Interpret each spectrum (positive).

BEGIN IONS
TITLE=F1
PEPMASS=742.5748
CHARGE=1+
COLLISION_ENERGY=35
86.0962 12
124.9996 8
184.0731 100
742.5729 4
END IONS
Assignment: Probably PC O-34:3, C42H80NO7P, as [M+H]+. (p = 0.87). It comes off at 3.0 min.
Assigned peaks: 86.0962 = C5H12N+; 124.9996 = C2H6O4P+; 184.0731 = C5H15NO4P+; 742.5729 = C42H81NO7P+ precursor

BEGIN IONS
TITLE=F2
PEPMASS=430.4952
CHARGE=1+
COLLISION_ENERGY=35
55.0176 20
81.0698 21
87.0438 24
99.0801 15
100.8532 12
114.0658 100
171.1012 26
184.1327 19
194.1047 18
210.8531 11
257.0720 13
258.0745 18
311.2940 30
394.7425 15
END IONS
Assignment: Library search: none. No formula scored well. Fragments with one fitting formula: 171.1012 C9H15O3+, 114.0658 C4H8N3O+, 99.0801 C6H11O+, 87.0438 C4H7O2+, 81.0698 C6H9+, 55.0176 C3H3O+. It comes off at 4.3 min.

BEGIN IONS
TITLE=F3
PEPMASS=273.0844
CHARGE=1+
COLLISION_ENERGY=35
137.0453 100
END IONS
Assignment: Tentative composition C10H9N8O2+. (p = 0.77). It comes off at 4.5 min.
Assigned peaks: 137.0453 = C5H5N4O+

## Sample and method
Organism or sample type: Homo sapiens
Instrument: Thermo Orbitrap Fusion Lumos Tribrid
Study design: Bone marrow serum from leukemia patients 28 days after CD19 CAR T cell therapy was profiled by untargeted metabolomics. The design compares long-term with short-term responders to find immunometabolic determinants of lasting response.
Method: HILIC positive
Material: bone marrow serum
Treatment: CD19 CAR T cell therapy
Time: day 28 after CAR T infusion
Clinical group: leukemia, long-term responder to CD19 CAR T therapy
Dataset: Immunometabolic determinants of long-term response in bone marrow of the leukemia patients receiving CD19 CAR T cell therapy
